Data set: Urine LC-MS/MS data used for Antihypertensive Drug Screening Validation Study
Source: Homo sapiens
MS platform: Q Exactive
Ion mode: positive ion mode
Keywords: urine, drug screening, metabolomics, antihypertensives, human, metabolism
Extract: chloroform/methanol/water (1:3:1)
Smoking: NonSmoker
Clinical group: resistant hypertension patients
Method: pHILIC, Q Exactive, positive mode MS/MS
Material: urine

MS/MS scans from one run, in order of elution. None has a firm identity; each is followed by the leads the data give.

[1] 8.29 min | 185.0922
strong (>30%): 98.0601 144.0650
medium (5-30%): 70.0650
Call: By mass alone: 98.0601 C5H8NO+, 70.0650 C4H8N+.

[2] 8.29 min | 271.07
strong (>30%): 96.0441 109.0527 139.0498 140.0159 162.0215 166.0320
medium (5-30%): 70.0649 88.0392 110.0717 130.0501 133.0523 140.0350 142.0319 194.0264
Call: By mass alone: 139.0498 C6H7N2O2+, 130.0501 C5H8NO3+, 110.0717 C5H8N3+, 96.0441 C5H6NO+, 88.0392 C3H6NO2+, 70.0649 C4H8N+. Often a marker: 110.0717 (histidine immonium); isomers are possible.

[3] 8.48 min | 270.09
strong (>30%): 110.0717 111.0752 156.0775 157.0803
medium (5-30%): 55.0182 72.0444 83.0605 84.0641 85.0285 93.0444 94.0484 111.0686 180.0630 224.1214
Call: By mass alone: 110.0717 C5H8N3+, 93.0444 C5H5N2+, 85.0285 C4H5O2+, 83.0605 C4H7N2+, 72.0444 C3H6NO+, 55.0182 C3H3O+. Often a marker: 110.0717 (histidine immonium); isomers are possible.

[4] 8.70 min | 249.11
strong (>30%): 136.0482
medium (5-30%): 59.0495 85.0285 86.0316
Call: By mass alone: 85.0285 C4H5O2+, 59.0495 C3H7O+.

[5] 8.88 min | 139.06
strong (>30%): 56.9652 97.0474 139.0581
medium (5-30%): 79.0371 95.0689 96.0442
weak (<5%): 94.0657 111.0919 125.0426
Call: By mass alone: 96.0442 C5H6NO+.

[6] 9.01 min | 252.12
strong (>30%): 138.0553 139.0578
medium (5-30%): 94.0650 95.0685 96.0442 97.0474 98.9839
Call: By mass alone: 96.0442 C5H6NO+, 94.0650 C6H8N+.

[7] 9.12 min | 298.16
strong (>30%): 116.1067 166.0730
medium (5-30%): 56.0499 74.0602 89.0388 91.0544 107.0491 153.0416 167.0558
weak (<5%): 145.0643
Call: By mass alone: 116.1067 C6H14NO+, 107.0491 C7H7O+, 91.0544 C7H7+, 89.0388 C7H5+, 74.0602 C3H8NO+, 56.0499 C3H6N+.

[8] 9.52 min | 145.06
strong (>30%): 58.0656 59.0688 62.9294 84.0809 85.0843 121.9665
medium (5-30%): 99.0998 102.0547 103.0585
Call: By mass alone: 102.0547 C4H8NO2+, 58.0656 C3H8N+.

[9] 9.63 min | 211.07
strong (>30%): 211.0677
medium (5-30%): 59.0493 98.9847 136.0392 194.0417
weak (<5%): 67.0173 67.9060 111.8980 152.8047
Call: By mass alone: 67.0173 C4H3O+, 59.0493 C3H7O+.

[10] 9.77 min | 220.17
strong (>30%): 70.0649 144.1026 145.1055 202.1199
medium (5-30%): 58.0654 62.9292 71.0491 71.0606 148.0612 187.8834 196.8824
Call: By mass alone: 71.0491 C4H7O+, 70.0649 C4H8N+, 58.0654 C3H8N+. Often a marker: 70.0649 (proline immonium); isomers are possible.

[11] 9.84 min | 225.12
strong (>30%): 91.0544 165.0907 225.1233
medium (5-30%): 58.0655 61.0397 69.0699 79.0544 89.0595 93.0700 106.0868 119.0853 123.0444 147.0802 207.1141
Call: By mass alone: 106.0868 C4H12NO2+, 89.0595 C4H9O2+, 69.0699 C5H9+, 58.0655 C3H8N+.

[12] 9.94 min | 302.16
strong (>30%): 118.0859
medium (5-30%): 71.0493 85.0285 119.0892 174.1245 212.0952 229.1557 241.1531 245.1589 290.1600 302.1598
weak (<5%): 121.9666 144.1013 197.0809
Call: By mass alone: 118.0859 C5H12NO2+, 85.0285 C4H5O2+, 71.0493 C4H7O+.

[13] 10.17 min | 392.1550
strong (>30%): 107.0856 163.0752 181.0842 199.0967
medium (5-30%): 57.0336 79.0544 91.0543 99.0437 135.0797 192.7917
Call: By mass alone: 107.0856 C8H11+, 99.0437 C5H7O2+, 91.0543 C7H7+, 79.0544 C6H7+, 57.0336 C3H5O+. Often a marker: 91.0543 (benzyl or tropylium); isomers are possible.

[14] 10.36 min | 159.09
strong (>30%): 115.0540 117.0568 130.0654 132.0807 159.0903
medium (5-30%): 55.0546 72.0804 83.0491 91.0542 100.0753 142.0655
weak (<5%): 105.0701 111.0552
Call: By mass alone: 132.0807 C9H10N+, 130.0654 C9H8N+, 115.0540 C9H7+, 100.0753 C5H10NO+, 91.0542 C7H7+, 83.0491 C5H7O+, 55.0546 C4H7+. Often a marker: 130.0654 (indole methylene); isomers are possible.

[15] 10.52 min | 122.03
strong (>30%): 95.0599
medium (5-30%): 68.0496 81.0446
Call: Unknown.
